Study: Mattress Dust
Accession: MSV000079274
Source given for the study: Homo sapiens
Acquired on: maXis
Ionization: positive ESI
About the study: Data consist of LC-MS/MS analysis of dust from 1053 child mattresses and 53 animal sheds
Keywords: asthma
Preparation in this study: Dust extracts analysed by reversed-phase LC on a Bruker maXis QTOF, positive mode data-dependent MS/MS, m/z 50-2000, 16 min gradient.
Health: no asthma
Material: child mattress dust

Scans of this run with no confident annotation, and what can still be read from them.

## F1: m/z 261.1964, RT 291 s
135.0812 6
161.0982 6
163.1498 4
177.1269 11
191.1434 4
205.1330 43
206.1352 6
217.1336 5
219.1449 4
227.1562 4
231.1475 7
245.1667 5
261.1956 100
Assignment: Likely Oxymetazoline, Cc1cc(C(C)(C)C)c(O)c(C)c1CC1=NCCN1 (C16H24N2O, [M+H]+). Class: Benzene and substituted derivatives.
Annotated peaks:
  135.0812 C9H11O+
  163.1498 C12H19+ (C4H6N2O lost)
  177.1269 C12H17O+ (C4H8N2 lost)
  191.1434 C13H19O+ (C3H6N2 lost)
  205.1330 C12H17N2O+ (C4H8 lost)
  217.1336 C13H17N2O+ (C3H8 lost)
  227.1562 C15H19N2+ (CH6O lost)
  231.1475 C14H19N2O+ (C2H6 lost)
  245.1667 C15H21N2O+ (CH4 lost)
  261.1956 precursor
Chance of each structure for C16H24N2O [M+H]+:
  Oxymetazoline, Cc1cc(C(C)(C)C)c(O)c(C)c1CC1=NCCN1, p=89%
  something else, p=11%

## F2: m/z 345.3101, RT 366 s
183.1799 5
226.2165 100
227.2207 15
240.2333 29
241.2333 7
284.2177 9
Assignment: Tentative composition C19H41N2O3+.
Annotated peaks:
  226.2165 C14H28NO+
  240.2333 C15H30NO+

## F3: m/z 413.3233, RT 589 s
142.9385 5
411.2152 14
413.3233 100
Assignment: Ion formula C22H46NaO5+; adduct and structure open. This ion alone may not settle the call.

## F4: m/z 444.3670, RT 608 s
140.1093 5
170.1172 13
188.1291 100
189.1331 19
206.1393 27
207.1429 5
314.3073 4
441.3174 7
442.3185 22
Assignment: Tentative composition C25H50NO5+.
Annotated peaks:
  170.1172 C9H16NO2+
  188.1291 C9H18NO3+
  206.1393 C9H20NO4+
Chance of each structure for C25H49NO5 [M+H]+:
  CCCCCCCCCCCCCCCC(=O)OCC(C)(C)C(O)C(=O)NCCCO, p=38%
  CCCCCCCCCCCCCCCC(=O)OCC(O)COC(=O)CCCN(C)C, p=8%
  CCCCCCCCCCCCCCCC(=O)OCC(CO)OC(=O)CCCN(C)C, p=4%
  something else, p=50%
